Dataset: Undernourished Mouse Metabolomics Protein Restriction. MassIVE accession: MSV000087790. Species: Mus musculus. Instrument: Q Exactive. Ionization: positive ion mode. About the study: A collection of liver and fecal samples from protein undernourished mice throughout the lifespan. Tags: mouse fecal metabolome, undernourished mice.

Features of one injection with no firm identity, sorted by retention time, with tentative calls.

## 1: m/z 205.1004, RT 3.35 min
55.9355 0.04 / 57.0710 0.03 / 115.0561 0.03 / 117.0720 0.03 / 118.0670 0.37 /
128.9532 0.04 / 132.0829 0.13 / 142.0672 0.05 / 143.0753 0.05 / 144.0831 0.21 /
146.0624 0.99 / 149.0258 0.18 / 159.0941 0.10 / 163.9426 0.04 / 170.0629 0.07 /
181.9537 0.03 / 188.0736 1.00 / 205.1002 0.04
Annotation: Best ion formula, uncertain: C16H13+. May be an in-source fragment. Much of the strong signal is not assigned to this ion.

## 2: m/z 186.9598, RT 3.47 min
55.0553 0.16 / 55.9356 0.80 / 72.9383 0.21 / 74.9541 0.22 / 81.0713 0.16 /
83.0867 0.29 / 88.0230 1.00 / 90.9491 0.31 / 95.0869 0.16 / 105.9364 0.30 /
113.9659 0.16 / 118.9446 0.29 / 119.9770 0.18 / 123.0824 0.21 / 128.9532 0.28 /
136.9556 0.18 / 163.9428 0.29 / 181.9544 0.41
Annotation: Likely inorganic or metal-containing ion. Confidence 0.80.

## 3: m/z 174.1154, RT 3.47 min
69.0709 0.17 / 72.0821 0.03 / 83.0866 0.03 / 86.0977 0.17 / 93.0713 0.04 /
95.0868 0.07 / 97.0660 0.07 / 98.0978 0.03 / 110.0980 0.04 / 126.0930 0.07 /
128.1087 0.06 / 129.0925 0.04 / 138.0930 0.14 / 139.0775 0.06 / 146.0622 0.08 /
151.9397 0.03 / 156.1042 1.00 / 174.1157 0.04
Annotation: Precursor loses H2O to 156.1042, 2 H2O to 138.0930.

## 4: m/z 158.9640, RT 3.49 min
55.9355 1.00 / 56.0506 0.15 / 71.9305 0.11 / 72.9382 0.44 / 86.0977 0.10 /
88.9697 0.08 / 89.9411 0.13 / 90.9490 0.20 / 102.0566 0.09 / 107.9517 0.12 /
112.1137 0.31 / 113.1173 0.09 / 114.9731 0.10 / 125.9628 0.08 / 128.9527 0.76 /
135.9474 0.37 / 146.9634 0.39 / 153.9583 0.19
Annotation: Likely inorganic or metal-containing ion. Confidence 0.80.

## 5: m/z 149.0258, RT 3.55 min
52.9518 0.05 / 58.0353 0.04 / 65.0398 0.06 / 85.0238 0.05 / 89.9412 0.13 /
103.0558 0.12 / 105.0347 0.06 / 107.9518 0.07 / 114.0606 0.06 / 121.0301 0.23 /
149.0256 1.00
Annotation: Precursor loses CO to 121.0301, CO2 to 105.0347.

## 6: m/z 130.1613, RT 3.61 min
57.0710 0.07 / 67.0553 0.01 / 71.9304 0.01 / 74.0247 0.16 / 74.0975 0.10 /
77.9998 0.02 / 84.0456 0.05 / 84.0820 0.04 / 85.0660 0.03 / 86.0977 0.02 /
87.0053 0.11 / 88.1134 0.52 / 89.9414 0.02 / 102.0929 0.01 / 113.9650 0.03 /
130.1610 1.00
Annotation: Precursor loses C3H6 to 88.1134, C4H8 to 74.0975.

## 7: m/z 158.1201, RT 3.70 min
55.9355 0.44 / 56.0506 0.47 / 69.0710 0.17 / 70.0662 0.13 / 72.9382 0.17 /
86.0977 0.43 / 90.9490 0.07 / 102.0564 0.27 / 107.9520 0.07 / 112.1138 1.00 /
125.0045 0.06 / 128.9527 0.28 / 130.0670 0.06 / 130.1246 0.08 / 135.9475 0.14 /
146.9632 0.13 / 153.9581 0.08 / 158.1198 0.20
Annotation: Precursor loses CH2O2 to 112.1138, C4H8 to 102.0564.

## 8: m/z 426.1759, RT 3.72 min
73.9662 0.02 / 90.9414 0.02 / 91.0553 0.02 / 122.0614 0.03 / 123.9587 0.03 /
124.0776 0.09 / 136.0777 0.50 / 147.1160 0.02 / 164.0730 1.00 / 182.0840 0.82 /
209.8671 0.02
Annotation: Best ion formula, uncertain: C20H28NO9+. This scan alone may not settle the call. Much of the strong signal is not assigned to this ion.

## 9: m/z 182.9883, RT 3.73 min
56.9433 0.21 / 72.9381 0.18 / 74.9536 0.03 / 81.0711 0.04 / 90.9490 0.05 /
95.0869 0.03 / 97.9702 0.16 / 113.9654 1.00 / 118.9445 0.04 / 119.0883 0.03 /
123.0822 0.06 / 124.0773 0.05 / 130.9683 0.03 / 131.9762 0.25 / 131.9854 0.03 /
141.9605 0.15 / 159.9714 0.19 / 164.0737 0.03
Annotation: Likely inorganic or metal-containing ion. Confidence 0.80.

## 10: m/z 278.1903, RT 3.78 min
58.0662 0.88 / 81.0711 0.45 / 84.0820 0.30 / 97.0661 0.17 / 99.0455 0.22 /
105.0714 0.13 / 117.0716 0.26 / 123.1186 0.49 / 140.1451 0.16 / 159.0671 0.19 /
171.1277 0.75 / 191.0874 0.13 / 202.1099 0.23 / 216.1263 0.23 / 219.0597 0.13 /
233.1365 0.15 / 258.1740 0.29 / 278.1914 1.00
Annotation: Ion formula C20H24N+; adduct and structure open. This scan alone may not settle the call. Much of the strong signal is not assigned to this ion.

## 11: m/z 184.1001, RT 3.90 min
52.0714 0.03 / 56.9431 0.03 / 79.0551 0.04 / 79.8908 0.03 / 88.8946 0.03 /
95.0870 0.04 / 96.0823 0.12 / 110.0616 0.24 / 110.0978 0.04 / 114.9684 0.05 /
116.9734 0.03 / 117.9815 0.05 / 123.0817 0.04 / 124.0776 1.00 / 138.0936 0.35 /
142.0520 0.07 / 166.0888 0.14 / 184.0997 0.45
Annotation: Precursor loses H2O to 166.0888, CH2O2 to 138.0936.

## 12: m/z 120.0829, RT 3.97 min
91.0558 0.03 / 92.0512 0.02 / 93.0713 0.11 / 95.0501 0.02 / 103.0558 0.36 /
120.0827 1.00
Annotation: Precursor loses NH3 to 103.0558, HCN to 93.0713.

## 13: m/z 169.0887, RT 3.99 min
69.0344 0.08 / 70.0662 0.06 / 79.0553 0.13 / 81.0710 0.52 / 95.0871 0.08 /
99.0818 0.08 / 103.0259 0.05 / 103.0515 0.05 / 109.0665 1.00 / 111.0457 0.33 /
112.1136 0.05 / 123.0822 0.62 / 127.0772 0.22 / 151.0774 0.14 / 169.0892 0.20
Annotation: Precursor loses H2O to 151.0774, C2H2O to 127.0772, CH2O2 to 123.0822, C2H4O2 to 109.0665.

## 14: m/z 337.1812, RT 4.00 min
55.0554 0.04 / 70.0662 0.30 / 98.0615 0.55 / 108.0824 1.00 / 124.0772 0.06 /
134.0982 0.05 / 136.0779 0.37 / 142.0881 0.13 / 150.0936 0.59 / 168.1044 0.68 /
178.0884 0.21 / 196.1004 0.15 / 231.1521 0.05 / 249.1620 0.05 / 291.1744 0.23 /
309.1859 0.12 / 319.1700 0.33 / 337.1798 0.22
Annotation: Precursor loses H2O to 319.1700, CO to 309.1859, CH2O2 to 291.1744.

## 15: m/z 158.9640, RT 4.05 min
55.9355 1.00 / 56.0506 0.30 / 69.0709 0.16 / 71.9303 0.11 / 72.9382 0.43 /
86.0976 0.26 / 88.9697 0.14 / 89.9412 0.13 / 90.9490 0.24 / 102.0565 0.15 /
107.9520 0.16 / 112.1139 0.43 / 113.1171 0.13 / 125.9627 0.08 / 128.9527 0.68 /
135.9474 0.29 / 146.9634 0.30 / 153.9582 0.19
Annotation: Likely inorganic or metal-containing ion. Confidence 0.80.

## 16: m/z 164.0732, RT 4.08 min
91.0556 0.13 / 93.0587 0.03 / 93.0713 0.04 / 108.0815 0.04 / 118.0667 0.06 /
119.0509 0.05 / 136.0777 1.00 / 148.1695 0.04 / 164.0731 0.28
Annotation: Best ion formula, uncertain: C6H14NO2S+. Another ion of the same compound would help confirm this.

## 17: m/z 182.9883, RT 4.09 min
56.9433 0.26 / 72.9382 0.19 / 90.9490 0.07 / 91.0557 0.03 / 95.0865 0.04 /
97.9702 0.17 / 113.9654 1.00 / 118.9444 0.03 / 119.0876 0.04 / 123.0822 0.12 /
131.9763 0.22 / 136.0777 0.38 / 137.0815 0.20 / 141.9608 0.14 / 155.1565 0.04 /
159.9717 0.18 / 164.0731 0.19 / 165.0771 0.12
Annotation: Likely inorganic or metal-containing ion. Confidence 0.80.

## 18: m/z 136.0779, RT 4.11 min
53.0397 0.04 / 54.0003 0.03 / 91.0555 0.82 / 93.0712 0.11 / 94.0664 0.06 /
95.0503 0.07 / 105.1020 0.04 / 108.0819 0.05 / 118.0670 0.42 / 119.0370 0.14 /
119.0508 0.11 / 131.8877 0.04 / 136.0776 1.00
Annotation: Precursor loses NH3 to 119.0508, H2O to 118.0670, HNCO to 93.0712, CH3NO to 91.0555.

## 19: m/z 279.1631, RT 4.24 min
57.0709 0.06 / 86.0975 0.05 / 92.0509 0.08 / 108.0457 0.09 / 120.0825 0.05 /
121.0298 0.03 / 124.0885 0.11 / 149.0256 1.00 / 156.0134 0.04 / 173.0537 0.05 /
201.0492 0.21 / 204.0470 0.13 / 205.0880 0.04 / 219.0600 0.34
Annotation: Best ion formula, uncertain: C12H24NO6+. The selected precursor is its M+1 isotope peak.

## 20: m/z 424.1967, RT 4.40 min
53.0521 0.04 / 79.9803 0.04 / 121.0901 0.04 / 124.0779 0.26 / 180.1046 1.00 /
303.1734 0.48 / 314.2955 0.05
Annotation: Ion formula C21H30NO8+; adduct and structure open. This scan alone may not settle the call. Much of the strong signal is not assigned to this ion.

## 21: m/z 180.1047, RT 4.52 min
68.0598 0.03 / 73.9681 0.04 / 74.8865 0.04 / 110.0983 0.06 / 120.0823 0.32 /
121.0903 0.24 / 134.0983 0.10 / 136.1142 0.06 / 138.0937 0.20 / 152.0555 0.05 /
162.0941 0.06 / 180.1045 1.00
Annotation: Precursor loses C2H2O to 138.0937, CO2 to 136.1142, CH2O2 to 134.0983, C2H4O2 to 120.0823.

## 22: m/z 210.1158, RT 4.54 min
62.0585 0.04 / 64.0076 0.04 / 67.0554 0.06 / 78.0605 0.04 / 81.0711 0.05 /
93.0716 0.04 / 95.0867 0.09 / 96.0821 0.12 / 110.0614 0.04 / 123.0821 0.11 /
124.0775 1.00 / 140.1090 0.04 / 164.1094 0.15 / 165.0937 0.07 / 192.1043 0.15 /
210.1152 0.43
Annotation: Precursor loses H2O to 192.1043, CH2O2 to 164.1094.

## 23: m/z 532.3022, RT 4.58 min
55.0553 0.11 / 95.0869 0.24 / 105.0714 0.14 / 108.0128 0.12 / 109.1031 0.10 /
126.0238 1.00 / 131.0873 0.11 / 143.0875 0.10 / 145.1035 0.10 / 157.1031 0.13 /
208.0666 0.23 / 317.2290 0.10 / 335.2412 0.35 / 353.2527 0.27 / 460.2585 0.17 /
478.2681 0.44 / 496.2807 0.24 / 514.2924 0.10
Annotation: Precursor loses H2O to 514.2924, 2 H2O to 496.2807.

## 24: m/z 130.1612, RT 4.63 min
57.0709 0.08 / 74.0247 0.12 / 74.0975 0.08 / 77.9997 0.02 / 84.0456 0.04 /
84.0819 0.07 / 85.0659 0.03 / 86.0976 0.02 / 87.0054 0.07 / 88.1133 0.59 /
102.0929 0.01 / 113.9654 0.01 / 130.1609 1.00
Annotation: Precursor loses C3H6 to 88.1133, C4H8 to 74.0975.

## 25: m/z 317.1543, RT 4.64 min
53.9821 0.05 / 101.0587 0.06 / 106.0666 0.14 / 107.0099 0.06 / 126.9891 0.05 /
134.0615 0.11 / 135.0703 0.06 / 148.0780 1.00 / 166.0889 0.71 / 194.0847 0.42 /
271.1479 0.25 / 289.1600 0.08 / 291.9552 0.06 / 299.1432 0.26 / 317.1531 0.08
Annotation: Precursor loses H2O to 299.1432, CH2O2 to 271.1479.
